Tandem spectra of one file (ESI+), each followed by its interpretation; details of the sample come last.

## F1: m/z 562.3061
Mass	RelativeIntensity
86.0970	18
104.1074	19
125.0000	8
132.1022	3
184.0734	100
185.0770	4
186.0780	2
Small ions: 104.1074 C5H14NO+, 86.0970 C5H12N+. Commonly read as 104.1074 (choline), though other structures fit. Retention time: 10.1 min.

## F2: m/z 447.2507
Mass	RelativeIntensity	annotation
81.0705	58	C6H9+
93.0704	41	C7H9+
95.0496	27	C6H7O+
95.0862	53	C7H11+
98.9846	45	H4O4P+
105.0702	30	C8H9+
107.0861	36	C8H11+
119.0858	40	C9H11+
121.1014	43	C9H13+
133.1016	34	C10H13+
136.9998	83	C3H6O4P+
145.1014	26	C11H13+
155.0105	98	C3H8O5P+
157.1014	26	C12H13+
173.0964	29	C12H13O+
311.2585	63	C19H35O3+ loss of C3H5O4P
369.2073	27
447.2497	100	C22H40O7P+ (precursor)
Ion formula probably C22H40O7P+. Another ion of the same compound would help confirm this. Retention time: 10.1 min.

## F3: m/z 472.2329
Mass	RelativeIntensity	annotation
79.0550	59	C6H7+
81.0706	92	C6H9+
85.0290	72	C4H5O2+
93.0704	79	C7H9+
95.0860	100	C7H11+
105.0704	81	C8H9+
107.0860	97	C8H11+
109.0651	67	C7H9O+
109.1015	87	C8H13+
119.0857	90	C9H11+
121.1015	76	C9H13+
131.0858	62	C10H11+
133.1012	92	C10H13+
135.0807	60	C9H11O+
145.1009	80	C11H13+
157.1014	60	C12H13+
173.0962	64	C12H13O+
472.2343	86	C26H34NO7+ (precursor)
Ion formula probably C26H34NO7+. Retention time: 10.1 min.

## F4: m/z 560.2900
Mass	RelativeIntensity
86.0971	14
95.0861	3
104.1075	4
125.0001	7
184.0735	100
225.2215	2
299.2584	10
Small ions: 86.0971 C5H12N+. Ranked ion formulas (unconfirmed): C27H48NO7P2+ (score 0.49, explains 96%). Retention time: 10.1 min.

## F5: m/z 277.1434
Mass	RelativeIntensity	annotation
81.0705	13	C6H9+ loss of C10H12O4
93.0704	13	C7H9+ loss of C9H12O4
109.0652	9	C7H9O+ loss of C9H12O3
119.0858	13	C9H11+ loss of C7H10O4
143.0856	9	C11H11+ loss of C5H10O4
151.1119	19	C10H15O+ loss of C6H6O3
157.1013	15	C12H13+ loss of C4H8O4
161.0962	12	C11H13O+ loss of C5H8O3
169.0860	9	C9H13O3+ loss of C7H8O
185.0963	9	C13H13O+ loss of C3H8O3
185.1323	11	C14H17+ loss of C2H4O4
199.1484	21	C15H19+ loss of CH2O4
203.1067	30	C13H15O2+ loss of C3H6O2
203.1431	16	C14H19O+ loss of C2H2O3
217.1586	14
227.1430	29
245.1174	14	C15H17O3+ loss of CH4O
245.1537	100
Composition C16H21O4+; not identified further. A better scan would help confirm this. Retention time: 10.1 min.

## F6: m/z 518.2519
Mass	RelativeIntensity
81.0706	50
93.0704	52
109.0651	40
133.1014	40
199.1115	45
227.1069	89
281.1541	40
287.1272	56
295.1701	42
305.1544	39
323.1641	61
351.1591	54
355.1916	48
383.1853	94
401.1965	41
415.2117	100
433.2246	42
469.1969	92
Small ions: 133.1014 C10H13+, 109.0651 C7H9O+, 93.0704 C7H9+, 81.0706 C6H9+. Retention time: 10.1 min.

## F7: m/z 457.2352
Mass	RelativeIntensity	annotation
81.0705	61	C6H9+
93.0705	53	C7H9+
95.0860	56	C7H11+
98.9847	100	H4O4P+
105.0701	53	C8H9+
107.0858	59	C8H11+
109.1015	47	C8H13+
119.0857	68	C9H11+
121.1015	66	C9H13+
131.0857	68	C10H11+
133.1013	70	C10H13+
145.1013	73	C11H13+
159.1169	72	C12H15+
171.1169	54	C13H15+
201.1643	52	C15H21+
267.2108	65	C20H27+ loss of C3H11O7P
285.2199	78
359.2593	47	C23H35O3+ loss of H3PO4
Tentatively the lipid LPA 20:5 (C23H37O7P, [M+H]+). Retention time: 10.2 min.

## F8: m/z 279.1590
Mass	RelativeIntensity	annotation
107.0858	6	C8H11+ loss of C8H12O4
121.1014	7	C9H13+ loss of C7H10O4
135.1169	6	C10H15+ loss of C6H8O4
145.1012	8	C11H13+ loss of C5H10O4
149.0235	6	C8H5O3+ loss of C8H18O
149.0962	6	C10H13O+ loss of C6H10O3
151.1118	8	C10H15O+ loss of C6H8O3
159.1169	21	C12H15+ loss of C4H8O4
163.0755	5	C10H11O2+ loss of C6H12O2
163.1118	20	C11H15O+ loss of C5H8O3
173.1326	6	C13H17+ loss of C3H6O4
201.1638	36	C15H21+ loss of CH2O4
205.1223	94	C13H17O2+ loss of C3H6O2
219.1415	13
219.1743	100
229.1586	5
247.1329	32	C15H19O3+ loss of CH4O
247.1693	88
Likely formula C16H22O4 ([M+H]+, ion C16H23O4+). Retention time: 10.2 min.

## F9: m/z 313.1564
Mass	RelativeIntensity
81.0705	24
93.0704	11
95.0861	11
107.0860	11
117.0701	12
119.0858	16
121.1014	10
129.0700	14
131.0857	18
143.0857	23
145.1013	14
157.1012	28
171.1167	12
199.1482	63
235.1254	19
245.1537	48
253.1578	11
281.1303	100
Precursor loses CH4O to 281.1303. Ranked ion formulas (unconfirmed): C16H26O4P+ (score 0.68, explains 96%); C17H26ClO3+ (score 0.11, explains 96%). Top candidate: [M+H]+ of C16H25O4P. If C16H26O4P+: fragment formulas: 281.1303 C15H22O3P+, 199.1482 C15H19+, 171.1167 C13H15+, 157.1012 C12H13+, 145.1013 C11H13+, 143.0857 C11H11+, 131.0857 C10H11+, 129.0700 C10H9+, 121.1014 C9H13+, 119.0858 C9H11+, 117.0701 C9H9+, 107.0860 C8H11+, 95.0861 C7H11+, 93.0704 C7H9+, 81.0705 C6H9+. Retention time: 10.2 min.

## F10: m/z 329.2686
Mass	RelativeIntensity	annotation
81.0705	65	C6H9+
83.0863	28	C6H11+
93.0704	34	C7H9+
95.0861	53	C7H11+
107.0860	40	C8H11+
109.1015	37	C8H13+
121.1015	59	C9H13+
135.1170	44	C10H15+ loss of C9H22O4
171.1169	100	C13H15+ loss of C6H22O4
173.0965	30
199.1118	30
213.1274	38
219.2111	38	C16H27+ loss of C3H10O4
237.2211	29	C16H29O+ loss of C3H8O3
241.1224	92
255.1743	45
269.1541	47
297.1855	30
Likely formula C19H36O4 ([M+H]+, ion C19H37O4+). Retention time: 10.2 min.

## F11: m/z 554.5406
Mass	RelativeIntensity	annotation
75.0924	10	C3H11N2+
79.0549	9	C6H7+
81.0705	100	C6H9+
84.0812	11	C5H10N+
93.0703	11	C7H9+
95.0860	31	C7H11+
107.0860	10	C8H11+
109.1016	11	C8H13+
112.1124	27	C7H14N+
121.1014	13	C9H13+
126.1279	18	C8H16N+
137.1325	17	C10H17+
143.1544	20	C8H19N2+
197.2019	9	C12H25N2+
276.2687	75	C19H34N+
279.2796	79	C18H35N2+
333.3259	12
554.5403	48	C37H68N3+ (precursor)
Ion formula probably C37H68N3+. Retention time: 10.2 min.

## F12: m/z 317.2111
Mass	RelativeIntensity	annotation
81.0705	55	C6H9+
91.0547	44	C7H7+
93.0704	50	C7H9+
107.0859	37	C8H11+
117.0702	77	C9H9+
119.0858	44	C9H11+ loss of C11H18O3
131.0856	52	C10H11+ loss of C10H18O3
145.1012	47	C11H13+ loss of C9H16O3
169.1022	54	C13H13+ loss of C7H16O3
170.1079	39
173.1325	70	C13H17+ loss of C7H12O3
183.1169	46	C14H15+ loss of C6H14O3
197.1326	48	C15H17+ loss of C5H12O3
253.1950	62	C19H25+ loss of CH2O2 + H2O
257.1532	62
285.1489	55
299.2000	77
317.2116	100	C20H29O3+ (precursor)
Composition C20H29O3+; not identified further. Retention time: 10.3 min.

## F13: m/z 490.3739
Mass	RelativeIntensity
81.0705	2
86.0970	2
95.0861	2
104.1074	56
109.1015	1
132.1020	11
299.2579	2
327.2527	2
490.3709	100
Small ions: 132.1020 C6H14NO2+, 104.1074 C5H14NO+. Commonly read as 104.1074 (choline), though other structures fit. Ranked ion formulas (unconfirmed): C26H52NO7+ (score 0.88, explains 94%). Retention time: 10.3 min.

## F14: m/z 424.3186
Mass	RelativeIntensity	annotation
79.0549	10	C6H7+
81.0704	12	C6H9+
85.1018	11	C6H13+
95.0860	12	C7H11+
107.0858	11	C8H11+
119.0859	14	C9H11+
121.1015	11	C9H13+
126.0318	14	C2H9NO3P+
133.1013	13	C10H13+
143.0859	11	C11H11+
145.1012	12	C11H13+
159.1167	11	C12H15+
164.0473	15	C5H11NO3P+
169.1009	11	C13H13+
182.0577	15	C5H13NO4P+
375.1763	12
375.2215	14
406.3083	100	C21H45NO4P+ loss of H2O
Likely formula C21H46NO5P ([M+H]+, ion C21H47NO5P+). Retention time: 10.3 min.
Structure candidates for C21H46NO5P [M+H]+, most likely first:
CCCCCCCCCCCCCCCCOCC(O)COP(=O)(O)CCN (in silico), p=0.17
other, p=0.83

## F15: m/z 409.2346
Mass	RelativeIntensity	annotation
81.0705	28	C6H9+
83.0862	17	C6H11+
93.0703	17	C7H9+
95.0861	24	C7H11+
98.9846	22	H4O4P+
107.0859	19	C8H11+
109.1018	15	C8H13+
119.0857	18	C9H11+
121.1015	28	C9H13+
123.1168	14	C9H15+
133.1013	15	C10H13+
135.1171	18	C10H15+
145.1013	15	C11H13+
155.0104	49	C3H8O5P+
159.1167	12	C12H15+
237.2213	15	C16H29O+ loss of C3H9O6P
311.2579	100
409.2401	12	C19H38O7P+ (precursor)
Composition C19H38O7P+; not identified further. Likely class: Glycerophospholipids. Retention time: 10.3 min.

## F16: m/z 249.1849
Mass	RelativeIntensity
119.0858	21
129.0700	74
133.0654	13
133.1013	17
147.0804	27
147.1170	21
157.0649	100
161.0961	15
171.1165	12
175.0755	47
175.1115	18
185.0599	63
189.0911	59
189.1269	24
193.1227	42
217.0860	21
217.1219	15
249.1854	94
Composition C16H25O2+; not identified further. Retention time: 10.3 min.

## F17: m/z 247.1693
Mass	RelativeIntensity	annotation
85.1018	44	C6H13+ loss of C10H10O2
89.0603	97
91.0547	8	C7H7+ loss of C9H16O2
105.0701	13	C8H9+ loss of C8H14O2
107.0707	53
119.0859	9	C9H11+ loss of C7H12O2
124.0871	100
131.0855	12	C10H11+ loss of C6H12O2
133.1013	8	C10H13+ loss of C6H10O2
145.1012	24	C11H13+ loss of C5H10O2
159.1169	16	C12H15+ loss of C4H8O2
173.0965	9	C12H13O+ loss of C4H10O
173.1325	11	C13H17+ loss of C3H6O2
187.1118	16	C13H15O+ loss of C3H8O
187.1483	10	C14H19+ loss of C2H4O2
201.1637	12	C15H21+ loss of CH2O2
229.1590	8	C16H21O+ loss of H2O
247.1691	57	C16H23O2+ (precursor)
Composition C16H23O2+; not identified further. Retention time: 10.3 min.

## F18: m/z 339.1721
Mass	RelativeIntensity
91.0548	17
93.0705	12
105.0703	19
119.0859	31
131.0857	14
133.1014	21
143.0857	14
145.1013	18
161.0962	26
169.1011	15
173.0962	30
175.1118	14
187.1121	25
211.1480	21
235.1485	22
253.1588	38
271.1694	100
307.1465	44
Precursor loses CH4O to 307.1465. Small ions: 169.1011 C13H13+, 145.1013 C11H13+, 143.0857 C11H11+, 133.1014 C10H13+, 131.0857 C10H11+, 119.0859 C9H11+, 105.0703 C8H9+, 93.0705 C7H9+, 91.0548 C7H7+. Commonly read as 91.0548 (benzyl or tropylium), though other structures fit. Ranked ion formulas (unconfirmed): C18H28O4P+ (score 0.19, explains 95%). Retention time: 10.4 min.

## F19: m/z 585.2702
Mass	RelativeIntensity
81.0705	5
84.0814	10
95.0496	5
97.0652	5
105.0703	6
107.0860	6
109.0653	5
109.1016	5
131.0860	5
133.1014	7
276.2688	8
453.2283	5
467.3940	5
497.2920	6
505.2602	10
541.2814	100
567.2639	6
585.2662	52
Precursor loses CO2 to 541.2814. Small ions: 133.1014 C10H13+, 107.0860 C8H11+, 105.0703 C8H9+, 97.0652 C6H9O+, 95.0496 C6H7O+, 84.0814 C5H10N+, 81.0705 C6H9+. Retention time: 10.4 min.

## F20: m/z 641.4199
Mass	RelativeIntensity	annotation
105.0704	44	C8H9+
107.0860	53	C8H11+
119.0857	55	C9H11+
121.1014	69	C9H13+
133.1013	44	C10H13+
143.0857	44	C11H11+
145.1012	50	C11H13+
149.0962	100	C10H13O+
157.1013	61	C12H13+
159.1169	48	C12H15+
165.0912	61	C10H13O2+
171.1169	47	C13H15+
203.1431	66	C14H19O+
215.1431	44	C15H19O+
221.1540	73	C14H21O2+
549.3586	63	C35H49O5+ loss of C7H8
581.2772	82
641.4178	62	C42H57O5+ (precursor)
Composition C42H57O5+; not identified further. Retention time: 10.4 min.
Structure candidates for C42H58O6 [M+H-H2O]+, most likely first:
Fucoxanthin, CC(=O)OC1CC(C)(C)C(=C=CC(C)=CC=CC(C)=CC=CC=C(C)C=CC=C(C)C(=O)CC23OC2(C)CC(O)CC3(C)C)C(C)(O)C1, p=0.23
other, p=0.77

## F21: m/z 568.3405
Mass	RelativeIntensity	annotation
79.0549	13	C6H7+
81.0705	16	C6H9+
91.0548	13	C7H7+
93.0706	16	C7H9+
95.0859	15	C7H11+
98.0607	15	C5H8NO+
105.0702	14	C8H9+
107.0859	14	C8H11+
109.1015	16	C8H13+
116.0710	86	C5H10NO2+
119.0859	14	C9H11+
131.0857	14	C10H11+
133.1014	16	C10H13+
135.0810	12	C9H11O+
149.0966	12	C10H13O+
184.0732	16	C5H15NO4P+
532.3631	95
568.3406	100	C30H51NO7P+ (precursor)
Ion formula probably C30H51NO7P+. A better scan would help confirm this. Retention time: 10.4 min.

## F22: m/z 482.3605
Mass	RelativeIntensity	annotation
86.0970	10	C5H12N+
104.1074	100	C5H14NO+
125.0000	6	C2H6O4P+
184.0733	14	C5H15NO4P+
482.3605	19	C24H53NO6P+ (precursor)
Likely the lipid LPC O-16:0 (C24H52NO6P, [M+H]+). Retention time: 10.4 min.

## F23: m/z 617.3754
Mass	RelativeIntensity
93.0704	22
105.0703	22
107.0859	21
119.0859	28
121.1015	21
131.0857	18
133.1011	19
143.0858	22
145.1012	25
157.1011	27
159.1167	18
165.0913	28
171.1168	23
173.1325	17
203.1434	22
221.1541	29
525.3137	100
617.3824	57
Small ions: 173.1325 C13H17+, 171.1168 C13H15+, 157.1011 C12H13+, 145.1012 C11H13+, 143.0858 C11H11+, 133.1011 C10H13+, 131.0857 C10H11+, 121.1015 C9H13+, 119.0859 C9H11+, 107.0859 C8H11+, 105.0703 C8H9+, 93.0704 C7H9+. Ranked ion formulas (unconfirmed): C29H53N4O10+ (score 0.12, explains 96%). Retention time: 10.4 min.

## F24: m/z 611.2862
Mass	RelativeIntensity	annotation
93.0704	10	C7H9+
95.0860	11	C7H11+
105.0703	11	C8H9+
107.0857	9	C8H11+
119.0857	10	C9H11+
121.1016	13	C9H13+
123.0807	7	C8H11O+
133.1013	8	C10H13+
159.0806	6	C11H11O+
161.0962	7	C11H13O+
165.0912	7	C10H13O2+
171.1169	8	C13H15+
189.1272	7	C13H17O+
421.2382	6	C27H33O4+ loss of C7H10O6
465.2282	10	C28H33O6+ loss of C6H10O4
538.2551	16
567.2967	22	C33H43O8+ loss of CO2
611.2849	100	C34H43O10+ (precursor)
Ion formula probably C34H43O10+. Retention time: 10.5 min.

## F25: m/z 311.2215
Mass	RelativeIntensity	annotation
81.0706	25	C6H9+
93.0704	18	C7H9+
95.0860	30	C7H11+
107.0861	23	C8H11+
109.1016	22	C8H13+
111.0444	20	C6H7O2+
121.1015	17	C9H13+ loss of C9H18O4
125.0598	33	C7H9O2+ loss of C11H22O2
133.1012	20	C10H13+ loss of C8H18O4
159.1169	17	C12H15+ loss of C6H16O4
233.1900	35	C16H25O+ loss of C2H6O3
237.1290	18
241.1224	100
251.1436	54
251.2009	80	C16H27O2+ loss of C2H4O2
279.1398	26
279.1960	71	C17H27O3+ loss of CH4O
297.2060	84	C17H29O4+ loss of CH2
Composition C18H31O4+; not identified further. Retention time: 10.5 min.

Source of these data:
Source given for the study: environmental samples
Mass spectrometer: Q Exactive
Preparation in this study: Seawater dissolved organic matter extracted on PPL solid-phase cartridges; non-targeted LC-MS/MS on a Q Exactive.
This injection: extract: PPL solid-phase extraction; setting: California Current Ecosystem, summer 2019; material: seawater dissolved organic matter, PPL extract
Study: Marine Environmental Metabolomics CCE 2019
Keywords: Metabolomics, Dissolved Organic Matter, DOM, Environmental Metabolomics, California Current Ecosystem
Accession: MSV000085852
